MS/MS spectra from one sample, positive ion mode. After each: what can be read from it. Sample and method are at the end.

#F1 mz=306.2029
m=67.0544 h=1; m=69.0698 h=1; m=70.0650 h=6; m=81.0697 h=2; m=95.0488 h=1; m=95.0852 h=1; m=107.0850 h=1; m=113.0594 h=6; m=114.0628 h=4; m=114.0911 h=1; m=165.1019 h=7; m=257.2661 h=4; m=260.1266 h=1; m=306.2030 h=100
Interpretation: The ion is C16H29NNaO3+. This ion alone may not settle the call. (p = 0.97). Retention time: 5.8 min.
Peak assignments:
- 67.0544 C5H7+
- 69.0698 C5H9+
- 70.0650 C4H8N+
- 81.0697 C6H9+
- 95.0488 C6H7O+
- 95.0852 C7H11+
- 107.0850 C8H11+
- 113.0594 C6H9O2+
- 114.0911 C6H12NO+
- 306.2030 precursor

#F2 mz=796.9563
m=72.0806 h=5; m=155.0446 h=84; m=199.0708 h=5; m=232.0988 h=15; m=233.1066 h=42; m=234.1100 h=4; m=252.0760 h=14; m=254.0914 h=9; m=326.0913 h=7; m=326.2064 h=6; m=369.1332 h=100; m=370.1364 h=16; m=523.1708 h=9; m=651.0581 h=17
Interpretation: By mass alone: 155.0446 C6H7N2O3+, 72.0806 C4H10N+. No formula scored well. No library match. Retention time: 5.8 min.

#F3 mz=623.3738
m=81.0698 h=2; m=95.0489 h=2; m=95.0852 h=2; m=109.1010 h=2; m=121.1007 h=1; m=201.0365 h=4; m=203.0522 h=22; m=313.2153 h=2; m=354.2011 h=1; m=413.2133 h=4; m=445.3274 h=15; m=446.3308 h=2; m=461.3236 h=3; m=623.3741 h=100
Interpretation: Best ion formula, uncertain: C32H56NaO10+. (p = 0.69). Retention time: 5.9 min.
Peak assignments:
- 81.0698 C6H9+
- 95.0489 C6H7O+
- 95.0852 C7H11+
- 109.1010 C8H13+
- 201.0365 C6H10NaO6+
- 203.0522 C6H12NaO6+
- 313.2153 C21H29O2+
- 413.2133 C19H34NaO8+
- 445.3274 C26H46NaO4+
- 461.3236 C26H46NaO5+
- 623.3741 precursor

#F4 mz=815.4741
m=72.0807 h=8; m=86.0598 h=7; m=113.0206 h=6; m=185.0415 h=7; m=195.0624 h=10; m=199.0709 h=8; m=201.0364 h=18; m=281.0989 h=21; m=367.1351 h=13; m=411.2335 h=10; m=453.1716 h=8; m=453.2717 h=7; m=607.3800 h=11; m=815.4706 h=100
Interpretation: By mass alone: 86.0598 C4H8NO+, 72.0807 C4H10N+. No formula scored well. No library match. Retention time: 5.9 min.

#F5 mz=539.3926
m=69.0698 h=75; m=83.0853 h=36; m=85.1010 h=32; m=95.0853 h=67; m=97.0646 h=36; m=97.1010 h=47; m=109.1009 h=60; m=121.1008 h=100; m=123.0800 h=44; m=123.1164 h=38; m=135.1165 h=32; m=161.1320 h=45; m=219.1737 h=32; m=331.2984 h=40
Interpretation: Best ion formula, uncertain: C31H55O7+. (p = 0.60). Retention time: 6.0 min.
Peak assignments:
- 69.0698 C5H9+
- 83.0853 C6H11+
- 85.1010 C6H13+
- 95.0853 C7H11+
- 97.0646 C6H9O+
- 97.1010 C7H13+
- 109.1009 C8H13+
- 123.0800 C8H11O+
- 123.1164 C9H15+
- 135.1165 C10H15+
- 161.1320 C12H17+
- 219.1737 C15H23O+
- 331.2984 C23H39O+

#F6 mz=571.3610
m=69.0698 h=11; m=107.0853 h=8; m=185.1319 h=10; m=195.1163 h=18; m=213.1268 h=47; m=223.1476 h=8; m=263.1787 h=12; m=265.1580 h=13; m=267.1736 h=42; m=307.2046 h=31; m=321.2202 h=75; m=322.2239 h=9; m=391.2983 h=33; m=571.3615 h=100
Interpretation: Best ion formula, uncertain: C34H51O7+. Likely class: Steroids and steroid derivatives. (p = 0.89). Retention time: 6.1 min.
Peak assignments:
- 69.0698 C5H9+
- 107.0853 C8H11+
- 185.1319 C14H17+
- 195.1163 C15H15+
- 213.1268 C15H17O+
- 223.1476 C17H19+
- 263.1787 C20H23+
- 265.1580 C19H21O+
- 267.1736 C19H23O+
- 307.2046 C22H27O+
- 321.2202 C23H29O+
- 391.2983 C28H39O+
- 571.3615 precursor

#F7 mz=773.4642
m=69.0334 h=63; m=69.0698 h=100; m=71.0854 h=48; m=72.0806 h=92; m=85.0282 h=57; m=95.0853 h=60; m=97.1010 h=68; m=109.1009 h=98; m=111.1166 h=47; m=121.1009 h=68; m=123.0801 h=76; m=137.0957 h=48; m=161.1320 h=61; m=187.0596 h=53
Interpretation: By mass alone: 161.1320 C12H17+, 137.0957 C9H13O+, 123.0801 C8H11O+, 111.1166 C8H15+, 109.1009 C8H13+, 97.1010 C7H13+, 95.0853 C7H11+, 85.0282 C4H5O2+, 72.0806 C4H10N+, 71.0854 C5H11+, 69.0698 C5H9+, 69.0334 C4H5O+. No formula scored well. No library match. Retention time: 6.2 min.

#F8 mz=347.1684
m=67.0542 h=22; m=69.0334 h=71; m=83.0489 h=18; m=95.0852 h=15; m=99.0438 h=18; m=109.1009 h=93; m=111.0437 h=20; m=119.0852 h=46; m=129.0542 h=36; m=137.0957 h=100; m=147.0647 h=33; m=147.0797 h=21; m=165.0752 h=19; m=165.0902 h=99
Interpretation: C16H27O8+; most likely C16H26O8 as [M+H]+. No structure assigned. (p = 0.88). Retention time: 6.3 min.
Peak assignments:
- 67.0542 C5H7+
- 69.0334 C4H5O+
- 83.0489 C5H7O+
- 95.0852 C7H11+
- 99.0438 C5H7O2+
- 109.1009 C8H13+
- 111.0437 C6H7O2+
- 119.0852 C9H11+
- 129.0542 C6H9O3+
- 137.0957 C9H13O+
- 147.0647 C6H11O4+
- 147.0797 C10H11O+
- 165.0752 C6H13O5+
- 165.0902 C10H13O2+

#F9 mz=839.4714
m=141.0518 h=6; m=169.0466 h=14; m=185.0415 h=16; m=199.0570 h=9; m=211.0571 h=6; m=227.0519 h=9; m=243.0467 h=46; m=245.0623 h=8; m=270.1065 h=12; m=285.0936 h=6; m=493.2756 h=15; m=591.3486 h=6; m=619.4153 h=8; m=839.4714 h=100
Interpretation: No formula scored well. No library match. Retention time: 6.5 min.

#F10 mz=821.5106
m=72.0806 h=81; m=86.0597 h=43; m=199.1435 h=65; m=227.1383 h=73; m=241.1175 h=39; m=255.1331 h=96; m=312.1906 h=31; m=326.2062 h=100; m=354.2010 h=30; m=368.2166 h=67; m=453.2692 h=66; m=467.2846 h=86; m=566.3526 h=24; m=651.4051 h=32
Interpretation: By mass alone: 86.0597 C4H8NO+, 72.0806 C4H10N+. No formula scored well. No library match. Retention time: 6.5 min.

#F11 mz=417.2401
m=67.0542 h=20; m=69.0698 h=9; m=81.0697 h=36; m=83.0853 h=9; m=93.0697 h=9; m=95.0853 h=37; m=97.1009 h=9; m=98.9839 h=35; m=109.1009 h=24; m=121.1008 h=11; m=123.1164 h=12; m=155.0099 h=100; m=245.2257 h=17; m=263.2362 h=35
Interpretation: Best ion formula, uncertain: C21H38O6P+. (p = 0.64). Retention time: 6.6 min.
Chance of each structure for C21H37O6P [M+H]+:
- CPA(18:2(9Z,12Z)/0:0), CCCCCC=CCC=CCCCCCCCC(=O)OCC1COP(=O)(O)O1 0.43
- none of these 0.57
Peak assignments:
- 67.0542 C5H7+
- 69.0698 C5H9+
- 81.0697 C6H9+
- 83.0853 C6H11+
- 93.0697 C7H9+
- 95.0853 C7H11+
- 97.1009 C7H13+
- 98.9839 H4O4P+
- 109.1009 C8H13+
- 123.1164 C9H15+
- 155.0099 C3H8O5P+
- 245.2257 C18H29+
- 263.2362 C18H31O+

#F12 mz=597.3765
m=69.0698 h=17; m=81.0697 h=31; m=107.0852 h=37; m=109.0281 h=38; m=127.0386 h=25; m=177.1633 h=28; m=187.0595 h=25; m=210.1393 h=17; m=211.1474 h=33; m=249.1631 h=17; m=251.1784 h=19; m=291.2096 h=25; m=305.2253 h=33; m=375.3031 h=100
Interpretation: Best ion formula, uncertain: C36H53O7+. (p = 0.89). Retention time: 6.6 min.
Peak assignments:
- 69.0698 C5H9+
- 81.0697 C6H9+
- 107.0852 C8H11+
- 109.0281 C6H5O2+
- 127.0386 C6H7O3+
- 177.1633 C13H21+
- 187.0595 C8H11O5+
- 210.1393 C16H18+•
- 211.1474 C16H19+
- 249.1631 C19H21+
- 251.1784 C19H23+
- 291.2096 C22H27+
- 305.2253 C23H29+
- 375.3031 C28H39+

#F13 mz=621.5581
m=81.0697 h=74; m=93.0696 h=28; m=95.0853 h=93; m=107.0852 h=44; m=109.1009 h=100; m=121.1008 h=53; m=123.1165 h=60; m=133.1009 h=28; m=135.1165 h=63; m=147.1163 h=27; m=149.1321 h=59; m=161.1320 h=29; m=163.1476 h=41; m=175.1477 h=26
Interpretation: By mass alone: 163.1476 C12H19+, 161.1320 C12H17+, 149.1321 C11H17+, 147.1163 C11H15+, 135.1165 C10H15+, 133.1009 C10H13+, 123.1165 C9H15+, 109.1009 C8H13+, 107.0852 C8H11+, 95.0853 C7H11+, 93.0696 C7H9+, 81.0697 C6H9+. No formula scored well. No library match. Retention time: 6.6 min.

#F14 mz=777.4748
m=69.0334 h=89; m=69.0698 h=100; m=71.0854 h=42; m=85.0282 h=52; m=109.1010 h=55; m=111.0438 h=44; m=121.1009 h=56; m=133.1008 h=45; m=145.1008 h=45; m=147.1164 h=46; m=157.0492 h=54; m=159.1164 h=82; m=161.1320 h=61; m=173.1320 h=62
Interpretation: Best ion formula, uncertain: C43H69O12+. (p = 0.84). Retention time: 6.7 min.
Peak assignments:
- 69.0334 C4H5O+
- 69.0698 C5H9+
- 71.0854 C5H11+
- 85.0282 C4H5O2+
- 109.1010 C8H13+
- 111.0438 C6H7O2+
- 133.1008 C10H13+
- 145.1008 C11H13+
- 147.1164 C11H15+
- 157.0492 C7H9O4+
- 159.1164 C12H15+
- 161.1320 C12H17+
- 173.1320 C13H17+

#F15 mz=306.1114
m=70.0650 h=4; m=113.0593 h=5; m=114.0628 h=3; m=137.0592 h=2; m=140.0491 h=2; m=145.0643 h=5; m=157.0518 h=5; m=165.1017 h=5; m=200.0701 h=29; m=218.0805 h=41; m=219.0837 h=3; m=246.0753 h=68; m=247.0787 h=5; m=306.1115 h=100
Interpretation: By mass alone: 165.1017 C9H13N2O+, 113.0593 C6H9O2+, 70.0650 C4H8N+. No formula scored well. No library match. Retention time: 6.7 min.

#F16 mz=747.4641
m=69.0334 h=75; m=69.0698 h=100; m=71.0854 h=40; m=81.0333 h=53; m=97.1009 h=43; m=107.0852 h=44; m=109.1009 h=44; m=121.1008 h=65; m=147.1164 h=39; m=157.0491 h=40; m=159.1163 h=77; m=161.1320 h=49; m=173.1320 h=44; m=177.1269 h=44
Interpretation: By mass alone: 173.1320 C13H17+, 161.1320 C12H17+, 159.1163 C12H15+, 157.0491 C7H9O4+, 147.1164 C11H15+, 109.1009 C8H13+, 107.0852 C8H11+, 97.1009 C7H13+, 81.0333 C5H5O+, 71.0854 C5H11+, 69.0698 C5H9+, 69.0334 C4H5O+. Formula candidates: C42H67O11+ 0.28; C35H72O14P+ 0.17. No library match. Retention time: 6.8 min.

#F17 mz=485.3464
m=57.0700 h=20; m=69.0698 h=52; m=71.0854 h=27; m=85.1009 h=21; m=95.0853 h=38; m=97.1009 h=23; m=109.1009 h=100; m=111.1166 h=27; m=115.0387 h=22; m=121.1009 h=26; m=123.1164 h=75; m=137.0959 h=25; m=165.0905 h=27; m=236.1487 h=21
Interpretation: Formula candidates: C27H49O7+ 0.82. Top candidate: [M+H]+ of C27H48O7. Assuming C27H49O7+: peaks explained: 165.0905 C10H13O2+, 137.0959 C9H13O+, 123.1164 C9H15+, 115.0387 C5H7O3+, 111.1166 C8H15+, 109.1009 C8H13+, 97.1009 C7H13+, 95.0853 C7H11+, 85.1009 C6H13+, 71.0854 C5H11+, 69.0698 C5H9+, 57.0700 C4H9+. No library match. Retention time: 6.8 min.

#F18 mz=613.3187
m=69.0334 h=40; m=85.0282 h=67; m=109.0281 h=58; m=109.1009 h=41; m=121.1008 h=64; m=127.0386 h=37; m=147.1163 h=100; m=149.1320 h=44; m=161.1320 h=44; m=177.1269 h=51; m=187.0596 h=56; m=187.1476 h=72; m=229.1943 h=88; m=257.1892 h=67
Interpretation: C31H49O12+; most likely C31H48O12 as [M+H]+. No structure assigned. (p = 0.85). Retention time: 6.8 min.
Peak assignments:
- 69.0334 C4H5O+
- 85.0282 C4H5O2+
- 109.0281 C6H5O2+
- 109.1009 C8H13+
- 127.0386 C6H7O3+
- 147.1163 C11H15+
- 149.1320 C11H17+
- 161.1320 C12H17+
- 177.1269 C12H17O+
- 187.0596 C8H11O5+
- 187.1476 C14H19+
- 229.1943 C17H25+
- 257.1892 C18H25O+

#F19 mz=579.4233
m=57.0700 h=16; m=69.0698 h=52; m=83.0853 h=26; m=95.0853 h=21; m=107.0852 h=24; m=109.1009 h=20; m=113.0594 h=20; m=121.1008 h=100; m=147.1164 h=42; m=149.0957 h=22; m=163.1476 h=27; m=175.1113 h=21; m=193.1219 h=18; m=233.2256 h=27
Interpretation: C34H59O7+; most likely C34H58O7 as [M+H]+. No structure assigned. (p = 0.75). Retention time: 6.8 min.
Peak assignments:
- 57.0700 C4H9+
- 69.0698 C5H9+
- 83.0853 C6H11+
- 95.0853 C7H11+
- 107.0852 C8H11+
- 109.1009 C8H13+
- 113.0594 C6H9O2+
- 147.1164 C11H15+
- 149.0957 C10H13O+
- 163.1476 C12H19+
- 175.1113 C12H15O+
- 193.1219 C12H17O2+
- 233.2256 C17H29+

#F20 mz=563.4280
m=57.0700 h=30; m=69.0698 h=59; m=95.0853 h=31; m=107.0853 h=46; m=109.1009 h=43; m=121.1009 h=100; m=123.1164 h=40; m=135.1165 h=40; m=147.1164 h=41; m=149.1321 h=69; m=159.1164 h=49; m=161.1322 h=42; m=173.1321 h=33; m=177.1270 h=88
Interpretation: C34H59O6+; most likely C34H58O6 as [M+H]+. No structure assigned. (p = 0.77). Retention time: 6.8 min.
Peak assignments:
- 57.0700 C4H9+
- 69.0698 C5H9+
- 95.0853 C7H11+
- 107.0853 C8H11+
- 109.1009 C8H13+
- 123.1164 C9H15+
- 135.1165 C10H15+
- 147.1164 C11H15+
- 149.1321 C11H17+
- 159.1164 C12H15+
- 161.1322 C12H17+
- 173.1321 C13H17+
- 177.1270 C12H17O+

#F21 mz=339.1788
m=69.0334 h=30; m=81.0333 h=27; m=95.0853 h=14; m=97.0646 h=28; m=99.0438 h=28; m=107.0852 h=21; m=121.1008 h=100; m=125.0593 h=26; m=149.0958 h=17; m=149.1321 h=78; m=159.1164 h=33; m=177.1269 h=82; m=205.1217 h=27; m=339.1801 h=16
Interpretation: Best ion formula, uncertain: C18H27O6+. (p = 0.66). Retention time: 6.9 min.
Peak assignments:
- 69.0334 C4H5O+
- 81.0333 C5H5O+
- 95.0853 C7H11+
- 97.0646 C6H9O+
- 99.0438 C5H7O2+
- 107.0852 C8H11+
- 125.0593 C7H9O2+
- 149.0958 C10H13O+
- 149.1321 C11H17+
- 159.1164 C12H15+
- 177.1269 C12H17O+
- 205.1217 C13H17O2+
- 339.1801 precursor

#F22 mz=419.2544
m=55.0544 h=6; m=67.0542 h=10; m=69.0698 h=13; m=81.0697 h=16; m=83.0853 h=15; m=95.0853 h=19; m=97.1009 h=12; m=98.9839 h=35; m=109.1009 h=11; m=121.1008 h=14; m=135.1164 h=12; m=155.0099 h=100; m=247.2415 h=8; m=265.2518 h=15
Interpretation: [M+H]+ of C21H39O6P; a weak lead is CPA(18:1(9Z)/0:0), CCCCCCCCC=CCCCCCCCC(=O)OCC1COP(=O)(O)O1 or something close to it. Likely class: Glycerophospholipids. (p = 0.50). Retention time: 7.1 min.
Peak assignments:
- 55.0544 C4H7+
- 67.0542 C5H7+
- 69.0698 C5H9+
- 81.0697 C6H9+
- 83.0853 C6H11+
- 95.0853 C7H11+
- 97.1009 C7H13+
- 98.9839 H4O4P+
- 109.1009 C8H13+
- 135.1164 C10H15+
- 155.0099 C3H8O5P+
- 247.2415 C18H31+
- 265.2518 C18H33O+

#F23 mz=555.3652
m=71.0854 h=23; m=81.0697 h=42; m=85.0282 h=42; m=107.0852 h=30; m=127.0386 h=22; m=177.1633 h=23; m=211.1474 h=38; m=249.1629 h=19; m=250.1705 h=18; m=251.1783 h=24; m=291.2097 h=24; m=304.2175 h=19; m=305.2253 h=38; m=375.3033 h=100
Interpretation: Best ion formula, uncertain: C34H51O6+. (p = 0.60). Retention time: 7.3 min.
Peak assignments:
- 71.0854 C5H11+
- 81.0697 C6H9+
- 85.0282 C4H5O2+
- 107.0852 C8H11+
- 127.0386 C6H7O3+
- 177.1633 C13H21+
- 211.1474 C16H19+
- 249.1629 C19H21+
- 250.1705 C19H22+•
- 251.1783 C19H23+
- 291.2097 C22H27+
- 304.2175 C23H28+•
- 305.2253 C23H29+
- 375.3033 C28H39+

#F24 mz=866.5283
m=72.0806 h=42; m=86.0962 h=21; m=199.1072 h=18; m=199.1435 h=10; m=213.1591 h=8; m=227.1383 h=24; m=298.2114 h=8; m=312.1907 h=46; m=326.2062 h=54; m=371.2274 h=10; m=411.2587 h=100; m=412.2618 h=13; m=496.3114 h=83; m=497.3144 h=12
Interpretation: By mass alone: 86.0962 C5H12N+, 72.0806 C4H10N+. Commonly read as 86.0962 (leucine or isoleucine immonium), though other structures fit. No formula scored well. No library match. Retention time: 7.4 min.

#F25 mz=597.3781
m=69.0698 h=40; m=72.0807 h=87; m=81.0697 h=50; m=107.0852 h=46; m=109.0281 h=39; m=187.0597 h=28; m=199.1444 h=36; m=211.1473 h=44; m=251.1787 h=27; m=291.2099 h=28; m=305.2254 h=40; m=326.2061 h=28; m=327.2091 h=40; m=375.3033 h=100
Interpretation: Best ion formula, uncertain: C36H53O7+. (p = 0.89). Retention time: 7.5 min.
Peak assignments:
- 69.0698 C5H9+
- 81.0697 C6H9+
- 107.0852 C8H11+
- 109.0281 C6H5O2+
- 187.0597 C8H11O5+
- 211.1473 C16H19+
- 251.1787 C19H23+
- 291.2099 C22H27+
- 305.2254 C23H29+
- 327.2091 C25H27+
- 375.3033 C28H39+

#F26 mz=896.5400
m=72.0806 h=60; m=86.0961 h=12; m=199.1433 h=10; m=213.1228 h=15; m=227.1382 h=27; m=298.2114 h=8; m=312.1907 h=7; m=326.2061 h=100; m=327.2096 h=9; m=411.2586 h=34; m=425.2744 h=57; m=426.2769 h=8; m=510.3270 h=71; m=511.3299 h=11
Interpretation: By mass alone: 86.0961 C5H12N+, 72.0806 C4H10N+. No formula scored well. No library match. Retention time: 7.6 min.

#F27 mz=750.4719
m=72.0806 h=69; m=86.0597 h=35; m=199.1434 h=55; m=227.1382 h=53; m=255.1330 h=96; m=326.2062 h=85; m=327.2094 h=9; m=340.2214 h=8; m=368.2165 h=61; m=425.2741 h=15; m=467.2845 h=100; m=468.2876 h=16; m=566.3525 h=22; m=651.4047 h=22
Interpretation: By mass alone: 86.0597 C4H8NO+, 72.0806 C4H10N+. No formula scored well. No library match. Retention time: 7.6 min.

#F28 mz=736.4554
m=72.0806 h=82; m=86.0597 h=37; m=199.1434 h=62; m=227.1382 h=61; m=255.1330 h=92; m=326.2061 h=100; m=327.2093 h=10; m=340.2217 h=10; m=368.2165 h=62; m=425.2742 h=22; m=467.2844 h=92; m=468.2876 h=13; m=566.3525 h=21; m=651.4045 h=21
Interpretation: By mass alone: 86.0597 C4H8NO+, 72.0806 C4H10N+. No formula scored well. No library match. Retention time: 7.7 min.

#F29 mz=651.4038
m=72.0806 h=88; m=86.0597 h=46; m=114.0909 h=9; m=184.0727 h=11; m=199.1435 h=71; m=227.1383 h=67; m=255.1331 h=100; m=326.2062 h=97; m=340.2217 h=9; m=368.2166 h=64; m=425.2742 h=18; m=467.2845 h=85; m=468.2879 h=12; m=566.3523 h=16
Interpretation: Best ion formula, uncertain: C32H55N6O8+. (p = 0.60). Retention time: 7.7 min.
Peak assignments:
- 72.0806 C4H10N+
- 86.0597 C4H8NO+
- 114.0909 C6H12NO+
- 184.0727 C9H12O4+•
- 199.1435 C10H19N2O2+
- 227.1383 C11H19N2O3+
- 255.1331 C12H19N2O4+
- 326.2062 C16H28N3O4+
- 340.2217 C17H30N3O4+
- 368.2166 C18H30N3O5+
- 425.2742 C21H37N4O5+
- 467.2845 C23H39N4O6+
- 566.3523 C28H48N5O7+ (loss of C4H7NO)

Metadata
Species: Alternaria
Instrument: Q Exactive
Study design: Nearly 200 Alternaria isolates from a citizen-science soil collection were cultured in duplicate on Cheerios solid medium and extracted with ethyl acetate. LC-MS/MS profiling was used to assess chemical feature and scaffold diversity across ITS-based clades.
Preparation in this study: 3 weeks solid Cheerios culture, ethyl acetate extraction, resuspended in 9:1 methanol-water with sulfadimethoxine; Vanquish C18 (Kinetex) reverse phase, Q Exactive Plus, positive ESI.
Material: fungal culture extract
Method: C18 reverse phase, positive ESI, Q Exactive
Extract: ethyl acetate
Time: 3 weeks
Study: Chemical and Genetic Fungal Diversity
Keywords: LCMS, ALTERNARIA
